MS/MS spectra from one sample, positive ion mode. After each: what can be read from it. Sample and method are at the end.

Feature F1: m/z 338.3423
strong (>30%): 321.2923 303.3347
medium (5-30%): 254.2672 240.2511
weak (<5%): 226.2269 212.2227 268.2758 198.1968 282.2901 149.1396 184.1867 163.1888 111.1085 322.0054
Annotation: Best ion formula, uncertain: C22H44NO+. This scan alone may not settle the call. Much of the strong signal is not assigned to this ion. It comes off at 13.7 min.

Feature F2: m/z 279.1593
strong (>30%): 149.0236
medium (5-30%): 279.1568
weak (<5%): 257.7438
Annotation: Tentatively Dibutyl phthalate, CCCCOC(=O)c1ccccc1C(=O)OCCCC or a related isomer (C16H22O4, [M+H]+). Estimated probability 0.53. It comes off at 13.9 min.
Peak assignments: 149.0236 C8H5O3+; 279.1568 C16H23O4+ precursor
Chance of each structure for C16H22O4 [M+H]+: 0.53 Dibutyl phthalate, CCCCOC(=O)c1ccccc1C(=O)OCCCC; 0.06 Octyl hydrogen phthalate, CCCCCCCCOC(=O)c1ccccc1C(=O)O; 0.06 Diisobutyl phthalate, CC(C)COC(=O)c1ccccc1C(=O)OCC(C)C; 0.35 something else

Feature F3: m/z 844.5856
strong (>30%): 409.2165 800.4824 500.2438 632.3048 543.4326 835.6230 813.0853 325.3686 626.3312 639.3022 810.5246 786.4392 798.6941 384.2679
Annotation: Best ion formula, uncertain: C49H83NO8P+. It comes off at 14.3 min.

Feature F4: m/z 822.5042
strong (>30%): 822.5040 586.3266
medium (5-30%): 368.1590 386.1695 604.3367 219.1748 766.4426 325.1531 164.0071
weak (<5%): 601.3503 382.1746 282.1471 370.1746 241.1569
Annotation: Ion C48H69N3NaO7+, likely [M+Na]+ of C48H69N3O7; structure open. Estimated probability 0.89. It comes off at 13.5 min.
Peak assignments: 164.0071 C4H3N3NaO3+; 219.1748 C15H23O+; 241.1569 C15H22NaO+; 282.1471 C16H21NNaO2+; 325.1531 C17H22N2NaO3+; 368.1590 C18H23N3NaO4+; 370.1746 C18H25N3NaO4+; 382.1746 C19H25N3NaO4+; 386.1695 C18H25N3NaO5+; 601.3503 C36H50NaO6+; 766.4426 C44H61N3NaO7+; 822.5040 C48H69N3NaO7+ precursor
Chance of each structure for C48H69N3O7 [M+Na]+: 0.07 CC(C)(C)c1cc(Cn2c(=O)n(Cc3cc(C(C)(C)C)c(O)c(C(C)(C)C)c3)c(=O)n(Cc3cc(C(C)(C)C)c(O)c(C(C)(C)CO)c3)c2=O)cc(C(C)(C)C)c1O (in silico); 0.04 CC(C)(C)c1cc(Cn2c(=O)n(Cc3cc(C(C)(C)C)c(O)c(C(C)(C)C)c3)c(=O)n(C(O)c3cc(C(C)(C)C)c(O)c(C(C)(C)C)c3)c2=O)cc(C(C)(C)C)c1O (in silico); 0.04 CC(C)(C)c1cc(Cn2c(=O)n(Cc3cc(C(C)(C)C)c(O)c(C(C)(C)C)c3)c(=O)n(Cc3cc(C(C)(C)C)c(O)c(C(C)(C)C)c3O)c2=O)cc(C(C)(C)C)c1O (in silico); 0.85 something else

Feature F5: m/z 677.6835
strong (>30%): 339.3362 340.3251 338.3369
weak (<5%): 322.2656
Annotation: Ion formula C44H87N2O2+; adduct and structure open. What was isolated is the M+2 isotope of that ion. It comes off at 13.7 min.

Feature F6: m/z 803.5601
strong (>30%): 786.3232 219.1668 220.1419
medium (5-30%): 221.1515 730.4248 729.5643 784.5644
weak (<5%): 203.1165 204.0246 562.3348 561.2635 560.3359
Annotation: Best ion formula, uncertain: C48H73N4O6+. What was isolated is the M+2 isotope of that ion. It comes off at 14.2 min.

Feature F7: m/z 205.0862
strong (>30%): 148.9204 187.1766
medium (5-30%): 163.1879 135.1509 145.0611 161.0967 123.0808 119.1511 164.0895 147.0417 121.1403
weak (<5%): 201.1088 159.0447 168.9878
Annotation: Ion formula C12H13O3+; adduct and structure open. This scan alone may not settle the call. Much of the strong signal is not assigned to this ion. It comes off at 14.0 min.

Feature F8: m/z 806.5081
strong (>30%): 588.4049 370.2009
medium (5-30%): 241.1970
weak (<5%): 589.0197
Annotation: Ion C48H69N3NaO6+, likely [M+Na]+ of C48H69N3O6; structure open. This scan alone may not settle the call. Estimated probability 0.75. It comes off at 14.3 min.
Peak assignments: 370.2009 C22H28NO4+
Chance of each structure for C48H69N3O6 [M+Na]+: 0.30 Irganox 3114, CC(C)(C)c1cc(Cn2c(=O)n(Cc3cc(C(C)(C)C)c(O)c(C(C)(C)C)c3)c(=O)n(Cc3cc(C(C)(C)C)c(O)c(C(C)(C)C)c3)c2=O)cc(C(C)(C)C)c1O; 0.70 something else

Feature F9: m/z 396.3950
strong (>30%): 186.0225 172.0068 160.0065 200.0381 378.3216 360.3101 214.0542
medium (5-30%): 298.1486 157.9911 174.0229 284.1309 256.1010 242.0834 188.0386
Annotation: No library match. No formula scored well. It comes off at 13.8 min.

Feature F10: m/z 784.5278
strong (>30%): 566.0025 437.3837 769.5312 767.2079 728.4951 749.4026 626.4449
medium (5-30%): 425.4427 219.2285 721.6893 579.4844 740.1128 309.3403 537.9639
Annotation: Best ion formula, uncertain: C48H70N3O6+. Another ion of the same compound would help confirm this. Much of the strong signal is not assigned to this ion. It comes off at 14.2 min.

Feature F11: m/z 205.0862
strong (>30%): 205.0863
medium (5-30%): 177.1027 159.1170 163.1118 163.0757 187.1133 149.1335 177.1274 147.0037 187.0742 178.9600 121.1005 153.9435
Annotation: Best ion formula, uncertain: C12H13O3+. This scan alone may not settle the call. It comes off at 14.0 min.

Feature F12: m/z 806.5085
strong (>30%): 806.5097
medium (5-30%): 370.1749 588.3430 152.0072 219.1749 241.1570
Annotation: Tentatively CC(C)Cc1cc(Cn2c(=O)n(Cc3cc(CC(C)C)c(O)c(C(C)(C)C)c3)c(=O)n(Cc3cc(CC(C)C)c(O)c(C(C)(C)C)c3)c2=O)cc(C(C)(C)C)c1O or a related isomer (C48H69N3O6, [M+Na]+). Estimated probability 0.51. It comes off at 14.1 min.
Peak assignments: 152.0072 C3H3N3NaO3+; 219.1749 C15H23O+; 241.1570 C15H22NaO+; 370.1749 C18H25N3NaO4+; 806.5097 C48H69N3NaO6+ precursor
Chance of each structure for C48H69N3O6 [M+Na]+: 0.30 Irganox 3114, CC(C)(C)c1cc(Cn2c(=O)n(Cc3cc(C(C)(C)C)c(O)c(C(C)(C)C)c3)c(=O)n(Cc3cc(C(C)(C)C)c(O)c(C(C)(C)C)c3)c2=O)cc(C(C)(C)C)c1O; 0.03 CC(C)Cc1cc(Cn2c(=O)n(Cc3cc(CC(C)C)c(O)c(C(C)(C)C)c3)c(=O)n(Cc3cc(CC(C)C)c(O)c(C(C)(C)C)c3)c2=O)cc(C(C)(C)C)c1O; 0.67 something else

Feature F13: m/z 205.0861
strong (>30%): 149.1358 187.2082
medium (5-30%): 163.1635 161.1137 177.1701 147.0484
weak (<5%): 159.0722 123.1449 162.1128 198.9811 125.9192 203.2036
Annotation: Ion formula C12H13O3+; adduct and structure open. This scan alone may not settle the call. Much of the strong signal is not assigned to this ion. It comes off at 13.6 min.

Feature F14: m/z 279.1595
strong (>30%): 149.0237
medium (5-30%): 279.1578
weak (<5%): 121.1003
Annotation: Tentatively Dibutyl phthalate, CCCCOC(=O)c1ccccc1C(=O)OCCCC or a related isomer (C16H22O4, [M+H]+). Estimated probability 0.52. It comes off at 14.1 min.
Peak assignments: 149.0237 C8H5O3+; 279.1578 C16H23O4+ precursor
Chance of each structure for C16H22O4 [M+H]+: 0.52 Dibutyl phthalate, CCCCOC(=O)c1ccccc1C(=O)OCCCC; 0.06 Diisobutyl phthalate, CC(C)COC(=O)c1ccccc1C(=O)OCC(C)C; 0.05 Octyl hydrogen phthalate, CCCCCCCCOC(=O)c1ccccc1C(=O)O; 0.37 something else

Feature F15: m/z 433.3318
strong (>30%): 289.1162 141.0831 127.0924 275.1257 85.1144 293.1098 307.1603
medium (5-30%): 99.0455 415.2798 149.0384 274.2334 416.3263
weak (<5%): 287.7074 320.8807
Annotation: Best ion formula, uncertain: C27H45O4+. This scan alone may not settle the call. Much of the strong signal is not assigned to this ion. It comes off at 14.1 min.

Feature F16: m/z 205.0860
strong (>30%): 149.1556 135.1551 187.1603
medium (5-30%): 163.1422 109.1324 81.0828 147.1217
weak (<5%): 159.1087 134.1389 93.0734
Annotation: Ion formula C12H13O3+; adduct and structure open. This scan alone may not settle the call. Much of the strong signal is not assigned to this ion. It comes off at 13.8 min.

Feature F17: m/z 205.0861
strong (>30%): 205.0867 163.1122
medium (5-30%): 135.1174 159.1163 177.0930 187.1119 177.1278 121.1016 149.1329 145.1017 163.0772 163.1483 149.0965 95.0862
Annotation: Ion formula C12H13O3+; adduct and structure open. This scan alone may not settle the call. It comes off at 13.6 min.

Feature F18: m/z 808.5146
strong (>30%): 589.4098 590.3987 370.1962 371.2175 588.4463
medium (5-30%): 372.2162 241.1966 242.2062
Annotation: Best ion formula, uncertain: C48H69N3NaO6+. What was isolated is the M+2 isotope of that ion. Estimated probability 0.60. It comes off at 14.2 min.

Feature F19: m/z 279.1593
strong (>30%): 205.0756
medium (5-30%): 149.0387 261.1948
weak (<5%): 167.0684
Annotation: Ion formula C16H23O4+; adduct and structure open. This scan alone may not settle the call. Much of the strong signal is not assigned to this ion. It comes off at 13.6 min.

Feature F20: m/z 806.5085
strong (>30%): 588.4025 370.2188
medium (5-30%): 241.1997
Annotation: Ion C48H69N3NaO6+, likely [M+Na]+ of C48H69N3O6; structure open. This scan alone may not settle the call. Estimated probability 0.75. It comes off at 14.1 min.
Chance of each structure for C48H69N3O6 [M+Na]+: 0.30 Irganox 3114, CC(C)(C)c1cc(Cn2c(=O)n(Cc3cc(C(C)(C)C)c(O)c(C(C)(C)C)c3)c(=O)n(Cc3cc(C(C)(C)C)c(O)c(C(C)(C)C)c3)c2=O)cc(C(C)(C)C)c1O; 0.70 something else

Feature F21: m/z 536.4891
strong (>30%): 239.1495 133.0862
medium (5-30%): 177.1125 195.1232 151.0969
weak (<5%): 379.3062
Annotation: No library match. No formula scored well. Small ions: 151.0969 C6H15O4+, 133.0862 C6H13O3+. Commonly read as 133.0862 (polyethylene glycol unit), though other structures fit. It comes off at 14.0 min.

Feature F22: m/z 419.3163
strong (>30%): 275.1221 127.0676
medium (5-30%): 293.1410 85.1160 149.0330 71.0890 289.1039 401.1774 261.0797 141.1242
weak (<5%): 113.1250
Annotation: Best ion formula, uncertain: C26H43O4+. This scan alone may not settle the call. Much of the strong signal is not assigned to this ion. It comes off at 13.6 min.

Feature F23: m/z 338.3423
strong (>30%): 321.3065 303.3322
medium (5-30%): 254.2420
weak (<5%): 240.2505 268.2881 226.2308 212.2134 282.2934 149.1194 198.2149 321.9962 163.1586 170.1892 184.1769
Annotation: Best ion formula, uncertain: C22H44NO+. This scan alone may not settle the call. Much of the strong signal is not assigned to this ion. It comes off at 14.2 min.

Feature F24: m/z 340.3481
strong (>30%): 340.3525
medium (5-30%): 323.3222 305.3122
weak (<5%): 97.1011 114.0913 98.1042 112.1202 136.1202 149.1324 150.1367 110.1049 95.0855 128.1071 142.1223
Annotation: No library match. No formula scored well. Losses from the precursor: NH3 to 323.3222, H2O + NH3 to 305.3122. Small ions: 128.1071 C7H14NO+, 114.0913 C6H12NO+, 97.1011 C7H13+, 95.0855 C7H11+. It comes off at 13.9 min.

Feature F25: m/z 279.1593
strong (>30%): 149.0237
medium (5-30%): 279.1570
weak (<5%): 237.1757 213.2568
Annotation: Tentatively Dibutyl phthalate, CCCCOC(=O)c1ccccc1C(=O)OCCCC or a related isomer (C16H22O4, [M+H]+). Estimated probability 0.52. It comes off at 13.6 min.
Peak assignments: 149.0237 C8H5O3+; 279.1570 C16H23O4+ precursor
Chance of each structure for C16H22O4 [M+H]+: 0.52 Dibutyl phthalate, CCCCOC(=O)c1ccccc1C(=O)OCCCC; 0.07 Diisobutyl phthalate, CC(C)COC(=O)c1ccccc1C(=O)OCC(C)C; 0.04 MEHP, CCCCC(CC)COC(=O)c1ccccc1C(=O)O; 0.04 Octyl hydrogen phthalate, CCCCCCCCOC(=O)c1ccccc1C(=O)O; 0.33 something else

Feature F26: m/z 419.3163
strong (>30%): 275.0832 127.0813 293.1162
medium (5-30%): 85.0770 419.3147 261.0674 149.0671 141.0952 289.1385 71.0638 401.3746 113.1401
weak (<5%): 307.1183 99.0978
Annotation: Ion formula C26H43O4+; adduct and structure open. This scan alone may not settle the call. Much of the strong signal is not assigned to this ion. It comes off at 13.5 min.

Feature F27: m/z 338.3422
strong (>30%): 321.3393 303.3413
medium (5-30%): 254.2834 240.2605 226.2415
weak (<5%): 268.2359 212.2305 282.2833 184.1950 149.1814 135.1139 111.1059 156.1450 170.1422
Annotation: Best ion formula, uncertain: C22H44NO+. Estimated probability 0.87. It comes off at 14.0 min.

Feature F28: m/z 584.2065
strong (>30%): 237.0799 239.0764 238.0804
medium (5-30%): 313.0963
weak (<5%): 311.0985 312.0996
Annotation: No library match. Candidate ion formulas, none certain: C29H34N3O8S+ (score 0.16, explains 100%). It comes off at 14.3 min.

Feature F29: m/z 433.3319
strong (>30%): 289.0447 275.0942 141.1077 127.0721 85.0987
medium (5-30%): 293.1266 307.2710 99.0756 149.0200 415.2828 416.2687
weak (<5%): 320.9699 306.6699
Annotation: Best ion formula, uncertain: C27H45O4+. This scan alone may not settle the call. Much of the strong signal is not assigned to this ion. It comes off at 14.3 min.

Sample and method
Organism or sample type: Homo sapiens
Instrument: LTQ Velos ETD
Preparation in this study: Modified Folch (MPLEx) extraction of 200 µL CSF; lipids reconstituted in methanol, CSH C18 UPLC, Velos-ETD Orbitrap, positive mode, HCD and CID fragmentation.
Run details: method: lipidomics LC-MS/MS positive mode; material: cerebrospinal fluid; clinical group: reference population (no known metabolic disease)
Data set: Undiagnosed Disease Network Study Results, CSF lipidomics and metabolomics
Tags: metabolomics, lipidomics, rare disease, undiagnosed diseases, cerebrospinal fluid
